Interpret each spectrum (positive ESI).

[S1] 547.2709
++++ (60-100%) at m/z 199.0962 [C10H15O4+] 213.1117 [C11H17O4+].
+++ (25-60%) at m/z 83.0860 [C6H11+] 89.0601 [C4H9O2+] 143.0701 [C7H11O3+] 175.0964 [C8H15O4+] 227.1274 [C12H19O4+] 373.1852 [C18H29O8+] 387.2004 [C19H31O8+].
++ (5-25%) at m/z 79.0547 [C6H7+] 87.0445 [C4H7O2+] 95.0859 [C7H11+] 97.0651 [C6H9O+] 97.1015 [C7H13+] 107.0857 [C8H11+] 111.0806 [C7H11O+] 125.0597 [C7H9O2+] 125.0961 [C8H13O+] 131.0703 [C6H11O3+] 133.0859 139.0752 [C8H11O2+] 157.0857 [C8H13O3+] 161.0807 [C7H13O4+] 189.1118 [C9H17O4+] 200.0995 214.1154 217.1064 [C10H17O5+] 231.1219 [C11H19O5+] 245.1377 [C12H21O5+] 351.1800 [C19H27O6+] 355.1748 [C18H27O7+] 359.1697 [C17H27O8+] 369.1903 [C19H29O7+] 388.2036 511.2526 [C26H39O10+ (loss of 2 H2O)] 529.2648 [C26H41O11+ (loss of H2O)].
What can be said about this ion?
Tentative composition C26H43O12+. Another ion of the same compound would help confirm this. Confidence 0.62. Eluted at 254 s.

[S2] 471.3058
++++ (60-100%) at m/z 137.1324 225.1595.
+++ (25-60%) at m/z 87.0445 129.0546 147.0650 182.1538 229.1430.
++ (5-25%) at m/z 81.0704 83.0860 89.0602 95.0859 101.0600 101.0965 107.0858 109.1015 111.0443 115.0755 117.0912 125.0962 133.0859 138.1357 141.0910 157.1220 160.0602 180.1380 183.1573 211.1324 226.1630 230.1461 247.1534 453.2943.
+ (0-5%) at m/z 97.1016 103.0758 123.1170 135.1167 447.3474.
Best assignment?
Tentative formulas, best first: C24H43N2O7+ 0.63. The first would be C24H42N2O7 as [M+H]+. Under C24H43N2O7+: peaks explained: 453.2943 C24H41N2O6+, 247.1534 C12H23O5+, 229.1430 C12H21O4+, 225.1595 C12H21N2O2+, 211.1324 C12H19O3+, 182.1538 C11H20NO+, 180.1380 C11H18NO+, 160.0602 C6H10NO4+, 157.1220 C9H17O2+, 147.0650 C6H11O4+, 141.0910 C8H13O2+, 137.1324 C10H17+, 135.1167 C10H15+, 129.0546 C6H9O3+, 125.0962 C8H13O+, 123.1170 C9H15+, 117.0912 C6H13O2+, 115.0755 C6H11O2+, 111.0443 C6H7O2+, 109.1015 C8H13+, 107.0858 C8H11+, 103.0758 C5H11O2+, 101.0965 C6H13O+, 101.0600 C5H9O2+, 97.1016 C7H13+, 95.0859 C7H11+, 87.0445 C4H7O2+, 83.0860 C6H11+, 81.0704 C6H9+. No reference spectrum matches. Eluted at 260 s.

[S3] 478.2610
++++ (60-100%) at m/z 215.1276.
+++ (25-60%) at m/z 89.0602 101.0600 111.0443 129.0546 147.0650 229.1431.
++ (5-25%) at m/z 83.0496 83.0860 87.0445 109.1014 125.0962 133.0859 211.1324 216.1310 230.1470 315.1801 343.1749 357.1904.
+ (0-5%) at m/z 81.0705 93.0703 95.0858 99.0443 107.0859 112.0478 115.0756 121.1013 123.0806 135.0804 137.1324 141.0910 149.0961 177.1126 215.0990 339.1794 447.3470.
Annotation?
By mass alone: 111.0443 C6H7O2+, 109.1014 C8H13+, 101.0600 C5H9O2+, 89.0602 C4H9O2+, 87.0445 C4H7O2+, 83.0860 C6H11+, 83.0496 C5H7O+. Commonly read as 89.0602 (polyethylene glycol unit), though other structures fit. No confident formula. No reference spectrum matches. Eluted at 257 s.

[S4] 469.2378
++++ (60-100%) at m/z 87.0445 [C4H7O2+] 469.2408 [C22H38NaO9+ precursor].
+++ (25-60%) at m/z 89.0601 [C4H9O2+] 117.0911 [C6H13O2+].
++ (5-25%) at m/z 79.0548 [C6H7+] 81.0704 [C6H9+] 83.0497 [C5H7O+] 83.0861 [C6H11+] 93.0702 [C7H9+] 95.0860 [C7H11+] 97.0652 [C6H9O+] 97.1016 [C7H13+] 101.0600 [C5H9O2+] 103.0392 [C4H7O3+] 105.0702 [C8H9+] 107.0857 [C8H11+] 109.1016 [C8H13+] 115.0755 [C6H11O2+] 119.0856 [C9H11+] 121.1014 [C9H13+] 125.0961 [C8H13O+] 131.0702 [C6H11O3+] 133.0859 133.1010 137.1325 [C10H17+] 161.0960 [C11H13O+] 175.1328 [C9H19O3+] 180.1381 189.1118 [C9H17O4+] 211.0942 [C9H16NaO4+] 215.1304 225.1106 [C10H18NaO4+] 225.1597 227.1269 239.1752 447.3459.
Identity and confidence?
Tentative composition C22H38NaO9+. Eluted at 255 s.

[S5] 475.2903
++++ (60-100%) at m/z 475.2877 [C28H43O4S+ precursor].
++ (5-25%) at m/z 81.0704 [C6H9+] 83.0860 [C6H11+] 87.0445 [C4H7O2+] 89.0602 93.0703 [C7H9+] 95.0859 [C7H11+] 100.0761 101.0601 [C5H9O2+] 107.0857 [C8H11+] 111.0443 [C6H7O2+] 123.1169 [C9H15+] 125.0961 [C8H13O+] 128.0706 129.0546 [C6H9O3+] 133.0859 147.0650 [C6H11O4+] 215.1307 227.1269 [C12H19O4+] 272.1486 429.2819 [C27H41O2S+ (loss of CH2O2)].
+ (0-5%) at m/z 87.0810 [C5H11O+] 95.0499 [C6H7O+] 97.1016 [C7H13+] 105.0913 [C5H13O2+] 109.0651 [C7H9O+] 109.1015 [C8H13+] 121.1015 [C9H13+] 123.0807 [C8H11O+] 135.0802 [C9H11O+] 137.1324 [C10H17+] 160.0602 211.1359 213.1144 371.2393 430.2833.
Best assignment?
Tentative composition C28H43O4S+. A better scan would help confirm this. Confidence 0.73. Eluted at 257 s.

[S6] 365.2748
++++ (60-100%) at m/z 365.2768 [C19H38N2NaO3+ precursor].
+++ (25-60%) at m/z 126.0526 [C4H9NNaO2+] 240.2317 [C15H30NO+] 262.2136 [C15H29NNaO+] 307.2713 [C17H36N2NaO+ (loss of C2H2O2)].
++ (5-25%) at m/z 81.0704 [C6H9+] 95.0859 [C7H11+] 109.1014 [C8H13+] 241.2352 263.2172 308.2745.
+ (0-5%) at m/z 83.0861 [C6H11+] 89.0600 93.0703 [C7H9+] 97.0652 [C6H9O+] 99.0444 [C5H7O2+] 101.0599 [C5H9O2+] 105.0701 [C8H9+] 107.0857 [C8H11+] 111.0806 [C7H11O+] 117.0911 [C6H13O2+] 119.0857 [C9H11+] 121.1011 [C9H13+] 123.0804 [C8H11O+] 125.0962 [C8H13O+] 127.0559 133.1010 135.0805 [C9H11O+] 135.1168 [C10H15+] 145.1008 [C11H13+] 149.0960 [C10H13O+] 159.1160 [C12H15+] 275.2000 [C16H28NaO2+ (loss of C3H10N2O)] 285.1839 303.1941 349.1997.
What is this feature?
[M+Na]+ of C19H38N2O3; probably Lauramidopropyl betaine, CCCCCCCCCCCC(=O)NCCC[N+](C)(C)CC(=O)[O-] or a near isomer. Confidence 0.82. Eluted at 259 s.
Chance of each structure for C19H38N2O3 [M+Na]+: Lauramidopropyl betaine, CCCCCCCCCCCC(=O)NCCC[N+](C)(C)CC(=O)[O-] 0.82; none of these 0.18

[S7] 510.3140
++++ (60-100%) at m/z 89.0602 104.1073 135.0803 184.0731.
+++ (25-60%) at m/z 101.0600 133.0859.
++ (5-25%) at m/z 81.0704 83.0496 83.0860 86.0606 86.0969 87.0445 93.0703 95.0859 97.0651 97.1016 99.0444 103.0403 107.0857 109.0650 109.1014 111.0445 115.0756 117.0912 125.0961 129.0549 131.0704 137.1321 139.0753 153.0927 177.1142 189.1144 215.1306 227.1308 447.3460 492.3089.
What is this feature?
By mass alone: 137.1321 C10H17+, 129.0549 C6H9O3+, 117.0912 C6H13O2+, 115.0756 C6H11O2+, 111.0445 C6H7O2+, 109.1014 C8H13+, 109.0650 C7H9O+, 107.0857 C8H11+, 104.1073 C5H14NO+, 101.0600 C5H9O2+, 99.0444 C5H7O2+, 97.1016 C7H13+, 97.0651 C6H9O+, 95.0859 C7H11+, 93.0703 C7H9+, 89.0602 C4H9O2+, 87.0445 C4H7O2+, 86.0969 C5H12N+, 86.0606 C4H8NO+, 83.0860 C6H11+, 83.0496 C5H7O+, 81.0704 C6H9+. Commonly read as 104.1073 (choline), 89.0602 (polyethylene glycol unit), though other structures fit. No confident formula. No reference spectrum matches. Eluted at 259 s.

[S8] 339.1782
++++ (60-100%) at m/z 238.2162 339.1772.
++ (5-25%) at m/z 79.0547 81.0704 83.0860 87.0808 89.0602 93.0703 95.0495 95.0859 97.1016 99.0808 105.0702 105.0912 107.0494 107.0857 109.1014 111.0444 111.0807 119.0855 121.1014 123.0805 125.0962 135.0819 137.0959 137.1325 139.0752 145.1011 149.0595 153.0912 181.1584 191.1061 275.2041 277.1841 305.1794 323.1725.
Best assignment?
By mass alone: 145.1011 C11H13+, 137.1325 C10H17+, 121.1014 C9H13+, 119.0855 C9H11+, 111.0807 C7H11O+, 111.0444 C6H7O2+, 109.1014 C8H13+, 107.0857 C8H11+, 107.0494 C7H7O+, 105.0912 C5H13O2+, 105.0702 C8H9+, 99.0808 C6H11O+, 97.1016 C7H13+, 95.0859 C7H11+, 95.0495 C6H7O+, 93.0703 C7H9+, 89.0602 C4H9O2+, 87.0808 C5H11O+, 83.0860 C6H11+, 81.0704 C6H9+, 79.0547 C6H7+. No confident formula. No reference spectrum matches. Eluted at 258 s.

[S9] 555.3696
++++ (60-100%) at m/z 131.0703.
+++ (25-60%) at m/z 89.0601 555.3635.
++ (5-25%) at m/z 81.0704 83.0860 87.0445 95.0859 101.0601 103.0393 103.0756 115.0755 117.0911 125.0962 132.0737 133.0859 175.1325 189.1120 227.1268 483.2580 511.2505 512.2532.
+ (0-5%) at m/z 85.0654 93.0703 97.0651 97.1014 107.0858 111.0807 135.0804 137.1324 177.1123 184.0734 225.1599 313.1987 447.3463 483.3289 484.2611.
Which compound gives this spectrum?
By mass alone: 115.0755 C6H11O2+, 103.0756 C5H11O2+, 103.0393 C4H7O3+, 101.0601 C5H9O2+, 95.0859 C7H11+, 89.0601 C4H9O2+, 87.0445 C4H7O2+, 83.0860 C6H11+, 81.0704 C6H9+. Commonly read as 89.0601 (polyethylene glycol unit), though other structures fit. No confident formula. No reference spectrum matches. Eluted at 255 s.

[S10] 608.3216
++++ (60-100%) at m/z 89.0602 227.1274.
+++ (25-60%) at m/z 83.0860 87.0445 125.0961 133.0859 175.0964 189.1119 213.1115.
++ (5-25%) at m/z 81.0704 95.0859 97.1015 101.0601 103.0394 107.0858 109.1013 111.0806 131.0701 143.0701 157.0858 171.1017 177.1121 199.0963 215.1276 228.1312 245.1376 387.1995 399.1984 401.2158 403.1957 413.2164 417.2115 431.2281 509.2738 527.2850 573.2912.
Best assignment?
By mass alone: 111.0806 C7H11O+, 109.1013 C8H13+, 107.0858 C8H11+, 103.0394 C4H7O3+, 101.0601 C5H9O2+, 97.1015 C7H13+, 95.0859 C7H11+, 89.0602 C4H9O2+, 87.0445 C4H7O2+, 83.0860 C6H11+, 81.0704 C6H9+. Commonly read as 89.0602 (polyethylene glycol unit), though other structures fit. No confident formula. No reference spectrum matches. Eluted at 253 s.

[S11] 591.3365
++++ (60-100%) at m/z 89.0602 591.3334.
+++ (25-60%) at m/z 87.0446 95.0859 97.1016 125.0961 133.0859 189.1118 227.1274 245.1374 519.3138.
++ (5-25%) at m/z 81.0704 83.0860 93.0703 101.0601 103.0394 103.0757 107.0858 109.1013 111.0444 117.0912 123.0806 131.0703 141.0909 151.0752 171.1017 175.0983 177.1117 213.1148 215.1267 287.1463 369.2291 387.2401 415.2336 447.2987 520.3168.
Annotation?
Tentative formulas, best first: C29H51O12+ 0.69. The first would be C29H50O12 as [M+H]+. Under C29H51O12+: main product ions: 415.2336 C21H35O8+, 387.2401 C20H35O7+, 369.2291 C20H33O6+, 245.1374 C12H21O5+, 227.1274 C12H19O4+, 189.1118 C9H17O4+, 171.1017 C9H15O3+, 151.0752 C9H11O2+, 141.0909 C8H13O2+, 131.0703 C6H11O3+, 125.0961 C8H13O+, 123.0806 C8H11O+, 117.0912 C6H13O2+, 111.0444 C6H7O2+, 109.1013 C8H13+, 107.0858 C8H11+, 103.0757 C5H11O2+, 103.0394 C4H7O3+, 101.0601 C5H9O2+, 97.1016 C7H13+, 95.0859 C7H11+, 93.0703 C7H9+, 89.0602 C4H9O2+, 87.0446 C4H7O2+, 83.0860 C6H11+, 81.0704 C6H9+. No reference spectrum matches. Eluted at 260 s.

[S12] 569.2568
++++ (60-100%) at m/z 569.2561 [C26H42NaO12+ precursor].
+++ (25-60%) at m/z 89.0602 [C4H9O2+].
++ (5-25%) at m/z 83.0860 [C6H11+] 87.0446 [C4H7O2+] 101.0600 [C5H9O2+] 111.0444 [C6H7O2+] 117.0548 [C5H9O3+] 125.0962 [C8H13O+] 131.0704 [C6H11O3+] 133.0859 135.0651 [C5H11O4+] 137.1325 [C10H17+] 177.1125 183.0628 [C7H12NaO4+] 187.0964 [C9H15O4+] 189.1120 [C9H17O4+] 197.0784 [C8H14NaO4+] 197.1647 211.0939 [C9H16NaO4+] 213.1150 227.1274 [C12H19O4+] 345.1884 [C15H30NaO7+] 381.1514 [C17H26NaO8+] 395.1673 [C18H28NaO8+] 409.1826 [C19H30NaO8+] 423.1983 [C20H32NaO8+].
+ (0-5%) at m/z 81.0704 [C6H9+] 95.0860 [C7H11+] 97.1016 [C7H13+] 103.0393 [C4H7O3+] 107.0857 [C8H11+] 117.0911 [C6H13O2+] 175.0985 184.0735 [C9H12O4+•] 240.1706 330.1899.
Best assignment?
Tentative composition C26H42NaO12+. Another ion of the same compound would help confirm this. Confidence 0.70. Eluted at 256 s.

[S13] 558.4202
++++ (60-100%) at m/z 117.0912 [C6H13O2+].
+++ (25-60%) at m/z 175.1327 [C9H19O3+].
++ (5-25%) at m/z 89.0602 [C4H9O2+] 99.0807 [C6H11O+] 101.0964 [C6H13O+] 115.0755 [C6H11O2+] 118.0945 133.0859 233.1743 [C12H25O4+] 291.2161 [C15H31O5+].
+ (0-5%) at m/z 81.0703 83.0859 87.0445 95.0859 97.0652 123.0807 125.0962 157.1220 170.1173 176.1361 189.1118 227.1271 [C12H19O4+] 234.1777 447.3465 541.3928.
Best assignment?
[M+NH4]+ of C27H56O10; best candidate, uncertain: PPG (9), CC(O)COC(C)COC(C)COC(C)COC(C)COC(C)COC(C)COC(C)COC(C)CO. Class: Organooxygen compounds. Confidence 0.65. Eluted at 259 s.
Chance of each structure for C27H56O10 [M+NH4]+: PPG (9), CC(O)COC(C)COC(C)COC(C)COC(C)COC(C)COC(C)COC(C)COC(C)CO 0.65; none of these 0.35

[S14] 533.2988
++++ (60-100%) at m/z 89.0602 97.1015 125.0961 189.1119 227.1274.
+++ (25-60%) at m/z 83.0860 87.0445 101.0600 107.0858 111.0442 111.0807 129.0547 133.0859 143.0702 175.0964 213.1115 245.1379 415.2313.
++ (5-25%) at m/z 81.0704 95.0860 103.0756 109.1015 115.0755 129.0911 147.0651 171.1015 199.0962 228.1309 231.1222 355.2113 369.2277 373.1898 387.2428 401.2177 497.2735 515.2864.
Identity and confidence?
Neutral losses: C6H10O4 to 387.2428. By mass alone: 115.0755 C6H11O2+, 111.0807 C7H11O+, 111.0442 C6H7O2+, 109.1015 C8H13+, 107.0858 C8H11+, 103.0756 C5H11O2+, 101.0600 C5H9O2+, 97.1015 C7H13+, 95.0860 C7H11+, 89.0602 C4H9O2+, 87.0445 C4H7O2+, 83.0860 C6H11+, 81.0704 C6H9+. Commonly read as 89.0602 (polyethylene glycol unit), though other structures fit. No confident formula. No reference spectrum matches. Eluted at 260 s.

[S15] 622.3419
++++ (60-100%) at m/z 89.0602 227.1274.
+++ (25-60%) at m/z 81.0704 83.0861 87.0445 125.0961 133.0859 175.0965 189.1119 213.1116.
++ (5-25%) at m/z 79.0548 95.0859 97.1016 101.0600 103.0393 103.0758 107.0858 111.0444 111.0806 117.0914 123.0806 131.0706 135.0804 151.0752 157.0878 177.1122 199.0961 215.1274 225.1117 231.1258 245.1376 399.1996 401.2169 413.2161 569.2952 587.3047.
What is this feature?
Neutral losses: H2O + NH3 to 587.3047. By mass alone: 131.0706 C6H11O3+, 117.0914 C6H13O2+, 111.0444 C6H7O2+, 107.0858 C8H11+, 103.0758 C5H11O2+, 103.0393 C4H7O3+, 101.0600 C5H9O2+, 97.1016 C7H13+, 95.0859 C7H11+, 89.0602 C4H9O2+, 87.0445 C4H7O2+, 83.0861 C6H11+, 81.0704 C6H9+, 79.0548 C6H7+. Commonly read as 89.0602 (polyethylene glycol unit), though other structures fit. No confident formula. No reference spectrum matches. Eluted at 256 s.

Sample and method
Listed for the study as a whole: Homo sapiens, environmental samples
Instrument: Orbitrap (Q-Exactive)
Study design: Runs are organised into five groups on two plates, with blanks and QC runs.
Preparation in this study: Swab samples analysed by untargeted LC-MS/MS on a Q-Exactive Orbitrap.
Sample: material: swab
Accession: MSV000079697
